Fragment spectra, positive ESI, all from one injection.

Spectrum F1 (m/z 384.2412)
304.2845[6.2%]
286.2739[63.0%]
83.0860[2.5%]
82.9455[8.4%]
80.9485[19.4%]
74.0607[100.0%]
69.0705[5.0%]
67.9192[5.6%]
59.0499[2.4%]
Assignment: Small ions: 74.0607 C3H8NO+, 69.0705 C5H9+. Candidate ion formulas, none certain: C17H38NO6S+ 0.20. Observed at 9.6 min.

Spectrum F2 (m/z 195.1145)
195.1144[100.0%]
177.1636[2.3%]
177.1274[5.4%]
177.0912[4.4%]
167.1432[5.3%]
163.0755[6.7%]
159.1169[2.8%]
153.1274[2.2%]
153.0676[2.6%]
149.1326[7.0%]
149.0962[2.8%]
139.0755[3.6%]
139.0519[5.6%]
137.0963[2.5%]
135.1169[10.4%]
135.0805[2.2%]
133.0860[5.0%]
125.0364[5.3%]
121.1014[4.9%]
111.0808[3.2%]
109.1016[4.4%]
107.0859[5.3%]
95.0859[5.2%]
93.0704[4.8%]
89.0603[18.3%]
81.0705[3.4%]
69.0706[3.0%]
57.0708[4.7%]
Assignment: Ion formula probably C8H20O3P+. The call may need more than this one scan. Observed at 9.4 min.

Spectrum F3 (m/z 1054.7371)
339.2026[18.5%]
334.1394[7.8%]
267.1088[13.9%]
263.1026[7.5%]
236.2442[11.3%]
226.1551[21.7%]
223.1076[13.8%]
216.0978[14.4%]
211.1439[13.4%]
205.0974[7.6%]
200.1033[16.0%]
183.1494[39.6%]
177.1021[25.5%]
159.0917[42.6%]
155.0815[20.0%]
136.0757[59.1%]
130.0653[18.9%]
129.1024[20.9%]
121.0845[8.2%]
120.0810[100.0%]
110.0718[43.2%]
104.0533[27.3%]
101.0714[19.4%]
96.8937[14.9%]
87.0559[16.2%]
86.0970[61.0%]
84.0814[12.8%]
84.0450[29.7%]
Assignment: Small ions: 159.0917 C10H11N2+, 130.0653 C9H8N+, 129.1024 C6H13N2O+, 120.0810 C8H10N+, 110.0718 C5H8N3+, 101.0714 C4H9N2O+, 87.0559 C3H7N2O+, 86.0970 C5H12N+, 84.0814 C5H10N+, 84.0450 C4H6NO+. Often a marker: 159.0917 (tryptophan immonium), 130.0653 (indole methylene), 120.0810 (phenylalanine immonium); isomers are possible. Observed at 9.1 min.

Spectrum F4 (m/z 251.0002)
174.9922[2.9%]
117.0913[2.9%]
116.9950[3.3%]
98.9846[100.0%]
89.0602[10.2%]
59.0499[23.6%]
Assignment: Unassigned. Observed at 9.1 min.

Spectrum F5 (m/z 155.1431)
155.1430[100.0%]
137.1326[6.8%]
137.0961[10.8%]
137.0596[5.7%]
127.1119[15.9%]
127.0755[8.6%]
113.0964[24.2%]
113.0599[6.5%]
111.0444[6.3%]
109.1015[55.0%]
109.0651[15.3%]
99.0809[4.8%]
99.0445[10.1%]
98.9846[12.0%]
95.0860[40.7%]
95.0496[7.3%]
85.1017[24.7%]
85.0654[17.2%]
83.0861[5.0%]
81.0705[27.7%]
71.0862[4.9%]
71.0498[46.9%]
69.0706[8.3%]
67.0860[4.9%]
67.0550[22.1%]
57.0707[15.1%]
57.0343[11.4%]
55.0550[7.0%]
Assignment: Likely formula C10H18O ([M+H]+, ion C10H19O+). Observed at 9.8 min.
Peak formulas, by exact mass: 155.1430 C10H19O+ precursor | 137.1326 C10H17+ | 127.1119 C8H15O+ | 113.0964 C7H13O+ | 109.1015 C8H13+ | 99.0809 C6H11O+ | 95.0860 C7H11+ | 85.1017 C6H13+ | 85.0654 C5H9O+ | 83.0861 C6H11+ | 81.0705 C6H9+ | 71.0862 C5H11+ | 71.0498 C4H7O+ | 69.0706 C5H9+ | 67.0550 C5H7+ | 57.0707 C4H9+ | 57.0343 C3H5O+ | 55.0550 C4H7+

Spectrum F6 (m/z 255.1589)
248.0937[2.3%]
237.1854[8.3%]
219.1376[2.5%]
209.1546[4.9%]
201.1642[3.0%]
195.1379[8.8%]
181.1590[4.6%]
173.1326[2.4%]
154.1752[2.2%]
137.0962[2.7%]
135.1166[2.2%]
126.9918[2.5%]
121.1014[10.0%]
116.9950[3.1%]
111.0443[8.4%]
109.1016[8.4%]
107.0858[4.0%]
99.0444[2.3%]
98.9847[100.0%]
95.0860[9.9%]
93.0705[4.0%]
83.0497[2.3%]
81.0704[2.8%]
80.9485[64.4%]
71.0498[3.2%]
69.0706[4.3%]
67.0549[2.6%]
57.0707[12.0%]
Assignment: The ion is C14H23O4+. This scan alone may not settle the call. Some main peaks are unassigned, so the spectrum may be mixed. Observed at 9.2 min.

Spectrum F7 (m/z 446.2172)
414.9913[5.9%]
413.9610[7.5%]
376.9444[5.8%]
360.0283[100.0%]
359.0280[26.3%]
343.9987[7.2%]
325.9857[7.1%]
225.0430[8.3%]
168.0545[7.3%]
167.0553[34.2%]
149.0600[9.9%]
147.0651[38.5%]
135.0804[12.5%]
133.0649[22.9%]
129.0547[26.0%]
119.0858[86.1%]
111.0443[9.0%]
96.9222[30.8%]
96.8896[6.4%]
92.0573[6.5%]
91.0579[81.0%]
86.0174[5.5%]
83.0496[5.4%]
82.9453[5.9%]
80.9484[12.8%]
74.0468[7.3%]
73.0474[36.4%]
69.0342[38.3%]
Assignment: Small ions: 129.0547 C6H9O3+, 119.0858 C9H11+, 111.0443 C6H7O2+, 83.0496 C5H7O+, 69.0342 C4H5O+. Observed at 9.6 min.

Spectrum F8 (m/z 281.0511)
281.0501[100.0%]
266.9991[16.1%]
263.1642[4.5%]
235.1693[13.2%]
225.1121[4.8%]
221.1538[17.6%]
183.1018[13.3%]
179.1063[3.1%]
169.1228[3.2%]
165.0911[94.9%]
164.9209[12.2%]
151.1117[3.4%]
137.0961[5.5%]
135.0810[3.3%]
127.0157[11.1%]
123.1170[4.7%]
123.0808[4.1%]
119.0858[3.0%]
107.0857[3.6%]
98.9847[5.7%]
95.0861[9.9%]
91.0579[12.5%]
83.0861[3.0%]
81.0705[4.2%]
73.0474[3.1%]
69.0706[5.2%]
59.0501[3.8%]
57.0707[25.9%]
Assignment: Small ions: 69.0706 C5H9+, 57.0707 C4H9+. Observed at 9.4 min.

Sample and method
Organism listed for the study: Bathymodiolus antarcticus|1684310
Mass spectrometer: Q Exactive
Study design: Spatial metabolomics of deep-sea mussel gill tissue hosting intracellular symbiotic bacteria. The UPLC-MS/MS assay profiles gill filament extracts from several Bathymodiolus and related mussel species, alongside blanks.
Preparation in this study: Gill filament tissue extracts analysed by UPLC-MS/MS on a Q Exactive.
Material: gill filament
Dataset: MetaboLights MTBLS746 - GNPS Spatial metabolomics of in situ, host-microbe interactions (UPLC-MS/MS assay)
